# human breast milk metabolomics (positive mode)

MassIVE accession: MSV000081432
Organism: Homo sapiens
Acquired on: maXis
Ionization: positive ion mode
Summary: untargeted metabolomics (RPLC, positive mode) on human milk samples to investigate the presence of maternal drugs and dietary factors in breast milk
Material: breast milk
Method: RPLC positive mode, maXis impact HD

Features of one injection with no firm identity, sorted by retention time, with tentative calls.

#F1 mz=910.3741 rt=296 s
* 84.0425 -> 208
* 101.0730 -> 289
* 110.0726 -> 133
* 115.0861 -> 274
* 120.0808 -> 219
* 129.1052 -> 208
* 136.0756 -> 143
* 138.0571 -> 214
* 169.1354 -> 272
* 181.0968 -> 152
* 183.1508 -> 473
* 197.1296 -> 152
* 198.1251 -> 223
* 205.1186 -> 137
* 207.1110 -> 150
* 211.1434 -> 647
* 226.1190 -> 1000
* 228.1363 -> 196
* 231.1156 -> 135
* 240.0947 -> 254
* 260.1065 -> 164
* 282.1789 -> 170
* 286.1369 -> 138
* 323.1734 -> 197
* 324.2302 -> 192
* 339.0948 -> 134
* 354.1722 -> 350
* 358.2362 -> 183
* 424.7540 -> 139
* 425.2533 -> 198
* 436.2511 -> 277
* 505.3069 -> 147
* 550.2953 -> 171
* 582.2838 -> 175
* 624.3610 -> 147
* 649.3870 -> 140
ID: Low-mass fragments fit 169.1354 C9H17N2O+, 115.0861 C5H11N2O+.

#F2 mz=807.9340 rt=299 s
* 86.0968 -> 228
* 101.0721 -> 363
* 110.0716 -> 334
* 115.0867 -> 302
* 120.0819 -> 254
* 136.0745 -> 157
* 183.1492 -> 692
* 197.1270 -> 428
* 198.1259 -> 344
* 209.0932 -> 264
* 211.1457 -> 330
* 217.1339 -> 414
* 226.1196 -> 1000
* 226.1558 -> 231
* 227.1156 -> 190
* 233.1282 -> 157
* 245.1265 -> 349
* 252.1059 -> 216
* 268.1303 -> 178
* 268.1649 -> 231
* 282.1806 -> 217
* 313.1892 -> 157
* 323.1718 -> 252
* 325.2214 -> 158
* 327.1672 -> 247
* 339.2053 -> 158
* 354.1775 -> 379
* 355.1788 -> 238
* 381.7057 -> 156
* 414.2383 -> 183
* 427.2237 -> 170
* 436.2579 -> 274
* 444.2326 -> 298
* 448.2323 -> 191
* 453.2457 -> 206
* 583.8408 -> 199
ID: Low-mass fragments fit 120.0819 C8H10N+, 115.0867 C5H11N2O+, 101.0721 C4H9N2O+, 86.0968 C5H12N+.

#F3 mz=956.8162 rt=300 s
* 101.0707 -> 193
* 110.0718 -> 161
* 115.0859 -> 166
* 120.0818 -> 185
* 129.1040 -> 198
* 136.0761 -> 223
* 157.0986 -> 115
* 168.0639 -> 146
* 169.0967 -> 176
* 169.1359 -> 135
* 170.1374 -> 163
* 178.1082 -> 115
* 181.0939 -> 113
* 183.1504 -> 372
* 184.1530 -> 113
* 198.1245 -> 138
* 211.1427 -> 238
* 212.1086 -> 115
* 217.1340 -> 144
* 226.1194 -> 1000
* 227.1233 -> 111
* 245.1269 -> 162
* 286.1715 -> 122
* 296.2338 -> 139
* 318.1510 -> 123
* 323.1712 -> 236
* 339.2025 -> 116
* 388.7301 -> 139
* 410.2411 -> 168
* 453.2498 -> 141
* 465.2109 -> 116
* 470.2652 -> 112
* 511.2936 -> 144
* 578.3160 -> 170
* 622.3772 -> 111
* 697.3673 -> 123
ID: Low-mass fragments fit 129.1040 C6H13N2O+, 120.0818 C8H10N+, 115.0859 C5H11N2O+, 101.0707 C4H9N2O+.
